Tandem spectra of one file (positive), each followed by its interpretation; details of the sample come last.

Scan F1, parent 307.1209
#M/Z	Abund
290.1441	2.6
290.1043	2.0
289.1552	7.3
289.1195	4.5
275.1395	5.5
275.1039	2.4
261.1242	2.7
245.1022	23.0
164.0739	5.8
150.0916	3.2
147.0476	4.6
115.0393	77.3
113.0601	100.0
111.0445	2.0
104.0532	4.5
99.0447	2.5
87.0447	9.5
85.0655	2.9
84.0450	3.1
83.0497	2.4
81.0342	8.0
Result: Formula candidates: C13H23O6S+ (63% of fragment height). If right, neutral C13H22O6S, [M+H]+. Under C13H23O6S+: fragment formulas: 245.1022 C11H17O6+, 147.0476 C6H11O2S+, 115.0393 C5H7O3+, 113.0601 C6H9O2+, 87.0447 C4H7O2+, 81.0342 C5H5O+. tR 184 s.

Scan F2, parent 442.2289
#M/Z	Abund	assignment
205.0711	5.3	C8H13O6+
197.0449	5.6	C9H9O5+
187.0603	34.0	C8H11O5+
173.0453	11.9	C7H9O5+
169.0497	100.0	C8H9O4+
159.0655	6.6	C7H11O4+
155.0343	33.7	C7H7O4+
145.0498	13.5	C6H9O4+
143.0707	8.1	C7H11O3+
141.0550	12.1	C7H9O3+
129.0550	7.4	C6H9O3+
127.0393	33.1	C6H7O3+
125.0601	11.4	C7H9O2+
113.0602	6.7	C6H9O2+
111.0444	22.2	C6H7O2+
99.0446	30.7	C5H7O2+
97.0289	14.9	C5H5O2+
95.0498	5.9	C6H7O+
87.0446	9.3	C4H7O2+
86.0971	6.7
85.0293	13.7	C4H5O2+
83.0499	14.2	C5H7O+
Result: C18H36NO11+; most likely C18H32O11 as [M+NH4]+. No structure assigned. Estimated probability 0.84. tR 187 s.

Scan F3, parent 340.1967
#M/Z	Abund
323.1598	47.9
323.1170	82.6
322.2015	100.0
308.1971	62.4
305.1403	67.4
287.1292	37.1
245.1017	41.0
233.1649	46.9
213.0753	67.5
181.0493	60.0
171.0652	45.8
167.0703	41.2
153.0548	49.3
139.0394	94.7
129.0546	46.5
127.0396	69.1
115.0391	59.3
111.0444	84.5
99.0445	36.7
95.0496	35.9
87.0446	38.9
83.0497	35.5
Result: Fragments with one fitting formula: 139.0394 C7H7O3+, 127.0396 C6H7O3+, 115.0391 C5H7O3+, 111.0444 C6H7O2+, 99.0445 C5H7O2+, 95.0496 C6H7O+, 87.0446 C4H7O2+, 83.0497 C5H7O+. tR 188 s.

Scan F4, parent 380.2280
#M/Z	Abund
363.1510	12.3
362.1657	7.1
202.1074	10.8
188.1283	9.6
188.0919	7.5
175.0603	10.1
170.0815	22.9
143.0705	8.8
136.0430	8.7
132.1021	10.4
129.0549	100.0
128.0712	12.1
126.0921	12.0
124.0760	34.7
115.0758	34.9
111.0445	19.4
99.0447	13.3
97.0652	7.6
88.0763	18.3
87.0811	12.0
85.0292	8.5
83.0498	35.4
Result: Formula candidates: C17H34NO8+ (88% of fragment height). Under C17H34NO8+: fragments: 202.1074 C9H16NO4+, 188.1283 C9H18NO3+, 188.0919 C8H14NO4+, 175.0603 C7H11O5+, 170.0815 C8H12NO3+, 143.0705 C7H11O3+, 129.0549 C6H9O3+, 115.0758 C6H11O2+, 111.0445 C6H7O2+, 99.0447 C5H7O2+, 97.0652 C6H9O+, 87.0811 C5H11O+, 85.0292 C4H5O2+, 83.0498 C5H7O+. tR 194 s.

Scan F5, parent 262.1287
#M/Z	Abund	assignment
245.0993	11.5
244.1701	10.0
244.1358	14.7
244.1120	10.6
230.1387	11.6
230.0999	7.5
227.1271	11.0
227.0919	8.2	C11H15O5+ loss of H2O + NH3
202.1074	100.0	C9H16NO4+ loss of C2H4O2
198.1129	9.0	C10H16NO3+ loss of CH2O2 + H2O
170.0814	83.6	C8H12NO3+ loss of C3H8O3
169.0862	26.9	C9H13O3+ loss of C2H7NO3
160.0972	11.5	C7H14NO3+ loss of C4H6O3
159.0655	15.7	C7H11O4+ loss of C4H9NO2
142.0865	84.5	C7H12NO2+ loss of C4H8O4
128.0709	15.1	C6H10NO2+ loss of C5H10O4
111.0446	8.8	C6H7O2+ loss of C5H13NO4
110.0605	26.0	C6H8NO+ loss of C5H12O5
109.0652	12.6	C7H9O+ loss of C4H11NO5
101.0602	15.3	C5H9O2+ loss of C6H11NO4
84.0450	11.7	C4H6NO+ loss of C7H14O5
82.0658	13.4	C5H8N+ loss of C6H12O6
Result: Tentative composition C11H20NO6+. Estimated probability 0.58. tR 195 s.

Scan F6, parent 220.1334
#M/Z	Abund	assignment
220.1335	100.0	C13H18NO2+ precursor
202.1228	35.3	C13H16NO+ loss of H2O
202.0860	1.4
193.0974	2.4
188.1068	9.9	C12H14NO+ loss of CH4O
188.0704	1.6
178.0865	1.4	C10H12NO2+ loss of C3H6
178.0613	1.5
176.1067	1.8	C11H14NO+ loss of C2H4O
175.0868	1.8
174.1277	5.8	C12H16N+ loss of CH2O2
174.0914	1.4
160.1120	6.3	C11H14N+ loss of C2H4O2
160.0754	1.4	C10H10NO+ loss of C3H8O
159.1041	1.6
153.0545	2.9
146.0964	1.6	C10H12N+ loss of C3H6O2
145.0885	1.5
128.0708	1.7	C6H10NO2+ loss of C7H8
125.0598	1.9	C7H9O2+ loss of C6H9N
120.0811	1.4	C8H10N+ loss of C5H8O2
111.0443	2.1	C6H7O2+ loss of C7H11N
Result: C13H18NO2+; most likely C13H17NO2 as [M+H]+. No structure assigned. Estimated probability 0.82. tR 196 s.

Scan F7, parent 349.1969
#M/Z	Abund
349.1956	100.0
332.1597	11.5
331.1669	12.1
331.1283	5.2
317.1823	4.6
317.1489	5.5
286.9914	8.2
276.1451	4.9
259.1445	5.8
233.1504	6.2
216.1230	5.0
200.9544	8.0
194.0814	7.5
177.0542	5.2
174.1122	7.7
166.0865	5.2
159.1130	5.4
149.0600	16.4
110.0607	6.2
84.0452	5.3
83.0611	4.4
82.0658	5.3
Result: Fragments with one fitting formula: 159.1130 C7H15N2O2+, 110.0607 C6H8NO+, 84.0452 C4H6NO+, 83.0611 C4H7N2+, 82.0658 C5H8N+. Commonly read as 84.0452 (glutamate or glutamine fragment), though other structures fit. tR 205 s.

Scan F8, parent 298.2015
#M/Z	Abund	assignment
298.2025	100.0	C16H28NO4+ precursor
281.1503	18.7
280.1909	68.6	C16H26NO3+ loss of H2O
280.1572	3.0
266.1762	2.5
263.1269	2.8
262.1806	1.4
253.1556	2.8
252.1592	2.2
248.1646	3.2	C15H22NO2+ loss of CH6O2
154.1224	1.7
152.1070	5.2	C9H14NO+ loss of C7H14O3
124.0761	2.3
112.0762	5.9	C6H10NO+ loss of C10H18O3
87.0447	8.5	C4H7O2+
84.0814	1.4
Result: Ion formula C16H28NO4+; adduct and structure open. A better scan would help confirm this. Estimated probability 0.94. tR 213 s.

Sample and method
Source given for the study: environmental samples
MS platform: Q Exactive
Preparation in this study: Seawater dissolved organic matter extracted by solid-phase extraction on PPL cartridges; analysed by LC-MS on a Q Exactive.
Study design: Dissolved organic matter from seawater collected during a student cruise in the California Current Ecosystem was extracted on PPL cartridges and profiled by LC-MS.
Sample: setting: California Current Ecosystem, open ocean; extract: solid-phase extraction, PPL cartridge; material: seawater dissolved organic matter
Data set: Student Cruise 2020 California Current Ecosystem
Keywords: DOM, Ocean, CCE
